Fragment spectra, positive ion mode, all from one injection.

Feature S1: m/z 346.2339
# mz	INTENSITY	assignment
84.081	2
86.097	100	C5H12N+
87.100	2
120.081	1
125.107	8	C7H13N2+
132.102	14	C6H14NO2+
141.138	2
142.123	30	C8H16NO+
152.107	13	C9H14NO+ (loss of C7H18N2O4)
158.118	1
169.134	11	C9H17N2O+ (loss of C7H15NO4)
185.165	2
186.169	1
187.144	60	C9H19N2O2+ (loss of C7H13NO3)
197.128	11	C10H17N2O2+ (loss of C6H15NO3)
215.139	55	C10H19N2O3+ (loss of C6H13NO2)
233.150	37	C10H21N2O4+ (loss of C6H11NO)
243.134	6	C11H19N2O4+ (loss of C5H13NO)
310.210	1
328.223	9	C16H30N3O4+ (loss of H2O)
346.233	3	precursor
ID: Tentatively Thr-Leu-Ile, CCC(C)C(NC(=O)C(CC(C)C)NC(=O)C(N)C(C)O)C(=O)O or a related isomer (C16H31N3O5, [M+H]+). Likely class: Polypeptides. tR 4.3 min.
Possible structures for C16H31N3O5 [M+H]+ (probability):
  Thr-Ile-Ile, CCC(C)C(NC(=O)C(NC(=O)C(N)C(C)O)C(C)CC)C(=O)O (13%)
  Thr-Ile-Leu, CCC(C)C(NC(=O)C(N)C(C)O)C(=O)NC(CC(C)C)C(=O)O (7%)
  Thr-Leu-Ile, CCC(C)C(NC(=O)C(CC(C)C)NC(=O)C(N)C(C)O)C(=O)O (5%)
  none of these (75%)

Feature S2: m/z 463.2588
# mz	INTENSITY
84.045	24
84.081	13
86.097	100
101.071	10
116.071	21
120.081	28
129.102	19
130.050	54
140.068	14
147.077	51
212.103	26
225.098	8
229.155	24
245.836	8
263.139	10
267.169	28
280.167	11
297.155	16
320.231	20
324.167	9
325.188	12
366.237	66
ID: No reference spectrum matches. No formula scored well. Small ions: 147.077 C5H11N2O3+, 130.050 C5H8NO3+, 129.102 C6H13N2O+, 120.081 C8H10N+, 116.071 C5H10NO2+, 101.071 C4H9N2O+, 86.097 C5H12N+, 84.081 C5H10N+, 84.045 C4H6NO+. tR 4.6 min.

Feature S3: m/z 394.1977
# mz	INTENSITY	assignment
84.081	3
86.097	100	C5H12N+
88.039	2
110.071	2
116.071	2
120.044	3
120.081	20	C8H10N+
129.102	1
130.066	1
157.134	3
166.086	23	C9H12NO2+
175.087	3
183.113	12	C9H15N2O2+
200.071	2
201.123	19	C9H17N2O3+ (loss of C10H11NO3)
221.093	3
229.118	28	C10H17N2O4+ (loss of C9H11NO2)
235.108	7	C12H15N2O3+ (loss of C7H13NO3)
235.145	3
246.076	3
263.103	3
281.113	20	C13H17N2O5+ (loss of C6H11NO)
ID: C19H28N3O6+; most likely C19H27N3O6 as [M+H]+. No structure assigned. tR 4.4 min.
Possible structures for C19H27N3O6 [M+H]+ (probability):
  Ile-Asp-Phe, CCC(C)C(N)C(=O)NC(CC(=O)O)C(=O)NC(Cc1ccccc1)C(=O)O (30%)
  Leu-Asp-Phe, CC(C)CC(N)C(=O)NC(CC(=O)O)C(=O)NC(Cc1ccccc1)C(=O)O (12%)
  none of these (58%)

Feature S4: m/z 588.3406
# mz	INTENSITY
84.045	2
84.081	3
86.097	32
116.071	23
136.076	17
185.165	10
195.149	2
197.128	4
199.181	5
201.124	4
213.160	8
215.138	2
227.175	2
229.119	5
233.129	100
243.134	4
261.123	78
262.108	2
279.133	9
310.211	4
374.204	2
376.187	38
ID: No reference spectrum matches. No formula scored well. Small ions: 136.076 C8H10NO+, 116.071 C5H10NO2+, 86.097 C5H12N+. tR 4.5 min.

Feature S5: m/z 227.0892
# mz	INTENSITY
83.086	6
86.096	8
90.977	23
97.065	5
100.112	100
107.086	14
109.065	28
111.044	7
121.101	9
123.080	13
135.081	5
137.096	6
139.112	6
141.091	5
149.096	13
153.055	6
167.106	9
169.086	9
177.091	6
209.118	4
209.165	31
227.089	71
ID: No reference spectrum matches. No formula scored well. Small ions: 153.055 C8H9O3+, 141.091 C8H13O2+, 83.086 C6H11+. tR 4.3 min.

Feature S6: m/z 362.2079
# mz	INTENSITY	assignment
84.045	4
84.081	4	C5H10N+
86.097	18	C5H12N+
102.055	2
104.053	5
116.071	100	C5H10NO2+
120.081	97	C8H10N+
129.102	3
136.076	3
148.061	3
155.118	4
169.134	13	C9H17N2O+ (loss of C10H11NO3)
173.129	2
197.128	5	C10H17N2O2+ (loss of C9H11NO2)
203.121	2
215.139	13	C10H19N2O3+ (loss of C9H9NO)
217.136	6
219.149	64	C13H19N2O+ (loss of C6H9NO3)
245.130	3
247.144	23	C14H19N2O2+ (loss of C5H9NO2)
263.140	28	C14H19N2O3+ (loss of C5H9NO)
362.206	11	precursor
ID: Tentatively Phe-Val-Pro, CC(C)C(NC(=O)C(N)Cc1ccccc1)C(=O)N1CCCC1C(=O)O or a related isomer (C19H27N3O4, [M+H]+). Likely class: Carboxylic acids and derivatives. tR 4.2 min.
Possible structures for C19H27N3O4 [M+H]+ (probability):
  Phe-Val-Pro, CC(C)C(NC(=O)C(N)Cc1ccccc1)C(=O)N1CCCC1C(=O)O (9%)
  Val-Phe-Pro, CC(C)C(N)C(=O)NC(Cc1ccccc1)C(=O)N1CCCC1C(=O)O (7%)
  none of these (84%)

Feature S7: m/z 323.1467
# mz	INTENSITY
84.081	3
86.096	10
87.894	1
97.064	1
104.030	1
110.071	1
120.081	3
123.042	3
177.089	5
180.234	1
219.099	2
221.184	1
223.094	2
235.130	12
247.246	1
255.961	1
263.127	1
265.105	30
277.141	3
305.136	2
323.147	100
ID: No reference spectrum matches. No formula scored well. Precursor loses C6H10O4 to 177.089. Small ions: 120.081 C8H10N+, 86.096 C5H12N+, 84.081 C5H10N+. tR 4.5 min.

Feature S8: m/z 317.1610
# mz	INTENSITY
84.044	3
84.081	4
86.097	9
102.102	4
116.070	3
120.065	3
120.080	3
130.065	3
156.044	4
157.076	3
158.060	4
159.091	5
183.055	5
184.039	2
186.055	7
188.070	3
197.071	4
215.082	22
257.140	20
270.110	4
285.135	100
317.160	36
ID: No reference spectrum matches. Formula candidates: C16H21N4O3+ 0.62. Top candidate: [M+H]+ of C16H20N4O3. Assuming C16H21N4O3+: peaks explained: 285.135 C15H17N4O2+, 257.140 C14H17N4O+, 215.082 C12H11N2O2+, 186.055 C11H8NO2+, 183.055 C11H7N2O+, 159.091 C10H11N2+, 158.060 C10H8NO+, 102.102 C4H12N3+, 86.097 C5H12N+. Precursor loses CH4O to 285.135, C2H4O2 to 257.140. tR 4.4 min.

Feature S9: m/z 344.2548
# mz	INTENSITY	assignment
84.045	1
84.081	3
86.097	100	C5H12N+
89.060	2
116.071	1
129.102	2
132.102	3
146.118	2
185.165	70	C10H21N2O+ (loss of C7H13NO3)
186.087	2
187.144	1
199.181	18	C11H23N2O+ (loss of C6H11NO3)
213.160	22	C11H21N2O2+ (loss of C6H13NO2)
227.175	6	C12H23N2O2+ (loss of C5H11NO2)
245.186	5	C12H25N2O3+ (loss of C5H9NO)
ID: Tentatively Val-Leu-Ile, CCC(C)C(NC(=O)C(CC(C)C)NC(=O)C(N)C(C)C)C(=O)O or a related isomer (C17H33N3O4, [M+H]+). Likely class: Polypeptides. tR 4.3 min.

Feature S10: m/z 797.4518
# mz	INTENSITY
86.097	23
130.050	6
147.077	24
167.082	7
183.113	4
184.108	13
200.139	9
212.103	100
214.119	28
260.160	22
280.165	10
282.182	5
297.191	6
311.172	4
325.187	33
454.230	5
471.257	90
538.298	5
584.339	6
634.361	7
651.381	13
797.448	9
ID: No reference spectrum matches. No formula scored well. Small ions: 167.082 C8H11N2O2+, 147.077 C5H11N2O3+, 130.050 C5H8NO3+, 86.097 C5H12N+. tR 4.6 min.

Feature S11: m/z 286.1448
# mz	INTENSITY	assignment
84.081	1
86.097	10	C5H12N+
92.050	1
110.071	2
111.044	1
116.071	2
120.081	3
126.982	12	C3H4NaO2S+ (loss of C9H21NO)
150.028	2
151.110	8	C8H16NaO+ (loss of C4H9NO2S)
160.043	7	C6H10NO2S+ (loss of C6H15NaO)
167.106	1
183.081	2
185.097	4	C8H18NaOS+ (loss of C4H7NO2)
227.108	83	C10H20NaO2S+ (loss of C2H5NO)
242.157	1
242.190	2
253.166	2
255.103	36	C11H20NaO3S+ (loss of CH5N)
268.203	1
276.699	2
286.145	100	precursor
ID: C12H25NNaO3S+; most likely C12H25NO3S as [M+Na]+. No structure assigned. Likely class: Carboxylic acids and derivatives. This ion alone may not settle the call. tR 4.6 min.

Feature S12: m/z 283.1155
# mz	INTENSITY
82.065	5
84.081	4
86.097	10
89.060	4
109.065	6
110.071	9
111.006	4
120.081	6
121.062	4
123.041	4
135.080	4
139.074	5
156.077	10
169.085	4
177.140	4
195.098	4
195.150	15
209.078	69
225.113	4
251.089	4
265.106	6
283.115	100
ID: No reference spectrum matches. Formula candidates: C10H15N6O4+ 0.73. Top candidate: [M+H]+ of C10H14N6O4. Assuming C10H15N6O4+: assigned ions: 251.089 C9H11N6O3+, 209.078 C7H9N6O2+, 195.098 C7H11N6O+, 156.077 C6H10N3O2+, 110.071 C5H8N3+, 89.060 C4H9O2+, 86.097 C5H12N+, 84.081 C5H10N+, 82.065 C5H8N+. tR 4.4 min.

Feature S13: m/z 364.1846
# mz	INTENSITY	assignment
84.045	2	C4H6NO+
86.096	9	C5H12N+
86.905	2
87.098	2
101.060	3	C5H9O2+
102.056	2	C4H8NO2+
107.038	2
115.076	3	C6H11O2+
116.071	4	C5H10NO2+
120.081	4	C8H10N+
129.102	2	C6H13N2O+
140.068	3	C5H11NNaO2+
145.049	4	C6H9O4+
152.032	2	C5H7NNaO3+
154.084	13	C6H13NNaO2+
205.095	5	C9H14N2NaO2+ (loss of C7H13NO3)
233.091	11	C10H14N2NaO3+ (loss of C6H13NO2)
251.100	26	C10H16N2NaO4+ (loss of C6H11NO)
265.116	11	C11H18N2NaO4+ (loss of C5H9NO)
346.095	2
364.185	100	precursor
ID: C16H27N3NaO5+; most likely C16H27N3O5 as [M+Na]+. No structure assigned. tR 4.6 min.
Possible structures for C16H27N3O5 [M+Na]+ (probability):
  CC(C)CC(NC(=O)C(NC(=O)C1CCC(=O)N1)C(C)C)C(=O)O (in silico) (10%)
  CCC(C)C(NC(=O)C(NC(=O)C1CCC(=O)N1)C(C)C)C(=O)O (in silico) (3%)
  none of these (87%)

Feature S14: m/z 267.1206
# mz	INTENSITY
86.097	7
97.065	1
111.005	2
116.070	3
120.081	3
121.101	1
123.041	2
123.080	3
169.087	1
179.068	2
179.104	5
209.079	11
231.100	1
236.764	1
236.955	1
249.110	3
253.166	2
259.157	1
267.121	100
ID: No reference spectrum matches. No formula scored well. Precursor loses H2O to 249.110. Small ions: 169.087 C9H13O3+, 123.080 C8H11O+, 121.101 C9H13+, 120.081 C8H10N+, 116.070 C5H10NO2+, 97.065 C6H9O+, 86.097 C5H12N+. tR 4.3 min.

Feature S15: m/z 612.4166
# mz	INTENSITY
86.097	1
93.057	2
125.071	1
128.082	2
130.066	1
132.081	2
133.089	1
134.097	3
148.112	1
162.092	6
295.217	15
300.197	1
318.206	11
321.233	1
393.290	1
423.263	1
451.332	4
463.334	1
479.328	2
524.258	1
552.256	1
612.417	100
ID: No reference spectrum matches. Formula candidates: C39H54N3O3+ 0.30. Small ions: 148.112 C10H14N+, 134.097 C9H12N+, 132.081 C9H10N+, 128.082 C5H10N3O+, 125.071 C6H9N2O+, 86.097 C5H12N+. tR 4.7 min.

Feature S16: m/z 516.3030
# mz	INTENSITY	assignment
84.081	12	C5H10N+
86.097	100	C5H12N+
102.055	5	C4H8NO2+
129.102	6	C6H13N2O+
143.118	33	C7H15N2O+
157.133	6	C8H17N2O+
171.113	43	C8H15N2O2+
185.129	10	C9H17N2O2+
185.165	24	C10H21N2O+
199.181	6	C11H23N2O+
201.124	8	C9H17N2O3+
213.161	17	C11H21N2O2+
215.103	6	C9H15N2O4+
215.139	7	C10H19N2O3+
225.159	12	C12H21N2O2+
227.175	8	C12H23N2O2+
247.130	21	C10H19N2O5+
270.181	56	C13H24N3O3+
286.140	8	C12H20N3O5+
298.210	6
383.264	5
516.300	10	precursor
ID: C23H42N5O8+; most likely C23H41N5O8 as [M+H]+. No structure assigned. tR 4.2 min.

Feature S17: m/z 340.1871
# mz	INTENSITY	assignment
84.045	5	C4H6NO+
86.097	15	C5H12N+
116.071	100	C5H10NO2+
120.081	1
129.066	2
141.066	2
153.139	3
181.134	21	C10H17N2O+ (loss of C6H9NO4)
195.149	5	C11H19N2O+ (loss of C5H7NO4)
197.129	19	C10H17N2O2+ (loss of C6H9NO3)
209.129	5	C11H17N2O2+ (loss of C5H9NO3)
225.123	2
340.192	1
ID: Tentatively CCC(C)C(NC(=O)C1CCC(=O)N1)C(=O)N1CCCC1C(=O)O or a related isomer (C16H25N3O5, [M+H]+). tR 4.4 min.
Possible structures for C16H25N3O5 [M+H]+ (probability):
  CCC(C)C(NC(=O)C1CCC(=O)N1)C(=O)N1CCCC1C(=O)O (57%)
  CC(C)CC(NC(=O)C1CCC(=O)N1)C(=O)N1CCCC1C(=O)O (11%)
  none of these (32%)

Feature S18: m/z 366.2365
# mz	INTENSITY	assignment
84.045	2	C4H6NO+
84.081	9	C5H10N+
86.097	20	C5H12N+
97.065	3	C6H9O+
105.991	2
110.071	2	C5H8N3+
116.071	2	C5H10NO2+
118.134	2	C5H16N3+
120.080	5	C8H10N+
133.004	2
140.068	4	C5H11NNaO2+
150.052	3	C6H9NNaO2+
154.084	14	C6H13NNaO2+
166.087	3	C9H12NO2+
181.073	2
201.124	2	C9H17N2O3+ (loss of C8H16NNaO)
209.155	2	C13H21O2+ (loss of C4H12N3NaO2)
218.116	2	C11H17NNaO2+ (loss of C6H16N2O2)
253.152	34	C11H22N2NaO3+ (loss of C6H11NO)
267.166	6
347.231	2
366.236	100	precursor
ID: C17H33N3NaO4+; most likely C17H33N3O4 as [M+Na]+. No structure assigned. tR 4.5 min.

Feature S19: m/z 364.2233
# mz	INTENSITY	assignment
80.050	2
84.081	2
86.097	11	C5H12N+
87.056	1
104.053	4
116.071	2
120.081	11	C8H10N+
128.107	2
138.053	1
140.068	2
147.048	4
164.074	13
166.086	11	C9H12NO2+ (loss of C10H18N2O2)
171.149	100	C9H19N2O+ (loss of C10H11NO3)
173.128	17	C8H17N2O2+ (loss of C11H13NO2)
199.144	40	C10H19N2O2+ (loss of C9H11NO2)
201.123	2
247.106	2
265.116	4
265.155	6	C14H21N2O3+ (loss of C5H9NO)
267.131	4
364.223	4	precursor
ID: [M+H]+ of C19H29N3O4; probably Val-Val-Phe, CC(C)C(N)C(=O)NC(C(=O)NC(Cc1ccccc1)C(=O)O)C(C)C or a near isomer. Likely class: Polypeptides. tR 4.4 min.
Possible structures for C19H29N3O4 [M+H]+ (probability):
  Val-Val-Phe, CC(C)C(N)C(=O)NC(C(=O)NC(Cc1ccccc1)C(=O)O)C(C)C (73%)
  none of these (27%)

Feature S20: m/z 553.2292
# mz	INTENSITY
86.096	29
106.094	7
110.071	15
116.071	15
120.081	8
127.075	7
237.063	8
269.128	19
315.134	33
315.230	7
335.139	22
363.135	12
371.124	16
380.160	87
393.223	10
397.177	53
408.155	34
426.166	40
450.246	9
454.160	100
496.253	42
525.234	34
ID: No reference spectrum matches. No formula scored well. Precursor loses CO to 525.234. Small ions: 120.081 C8H10N+, 116.071 C5H10NO2+, 110.071 C5H8N3+, 86.096 C5H12N+. tR 4.5 min.

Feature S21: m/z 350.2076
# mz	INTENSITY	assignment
84.081	3
86.097	100	C5H12N+
86.909	1
90.055	2
105.070	1
116.071	3
120.081	21	C8H10N+
123.080	2
129.102	2
132.102	1
143.118	1
157.134	91	C8H17N2O+ (loss of C10H11NO3)
166.086	24	C9H12NO2+ (loss of C9H16N2O2)
185.129	29	C9H17N2O2+ (loss of C9H11NO2)
191.117	1
237.124	7	C12H17N2O3+ (loss of C6H11NO)
253.165	2
ID: [M+H]+ of C18H27N3O4; probably Ile-Ala-Phe, CCC(C)C(N)C(=O)NC(C)C(=O)NC(Cc1ccccc1)C(=O)O or a near isomer. Likely class: Polypeptides. tR 4.6 min.
Possible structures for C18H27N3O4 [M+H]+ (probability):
  Ile-Ala-Phe, CCC(C)C(N)C(=O)NC(C)C(=O)NC(Cc1ccccc1)C(=O)O (73%)
  Leu-Ala-Phe, CC(C)CC(N)C(=O)NC(C)C(=O)NC(Cc1ccccc1)C(=O)O (6%)
  none of these (21%)

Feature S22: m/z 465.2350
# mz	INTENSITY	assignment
86.097	41	C5H12N+
120.045	50	C7H6NO+
120.081	100	C8H10N+
132.102	4	C6H14NO2+
136.076	27	C8H10NO+
143.118	19	C7H15N2O+
148.060	10	C5H10NO4+
166.086	6	C9H12NO2+
171.113	6	C8H15N2O2+
177.102	4
201.123	4
203.138	6	C9H19N2O3+
219.151	9
229.118	10	C10H17N2O4+
235.144	24	C13H19N2O2+
237.124	5	C12H17N2O3+
247.144	8	C14H19N2O2+
261.144	3
263.140	11	C14H19N2O3+
277.119	4
295.130	32	C14H19N2O5+ (loss of C8H14N2O2)
421.244	5	C21H33N4O5+ (loss of CO2)
ID: C22H33N4O7+; most likely C22H32N4O7 as [M+H]+. No structure assigned. Likely class: Polypeptides. tR 4.4 min.

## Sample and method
Source given for the study: Coral
Acquired on: Q Exactive
Study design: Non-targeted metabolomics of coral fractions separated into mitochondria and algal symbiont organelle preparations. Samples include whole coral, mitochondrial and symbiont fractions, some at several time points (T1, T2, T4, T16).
Study: Coral Organelles
Tags: Coral, non-targted metabolomics
Repository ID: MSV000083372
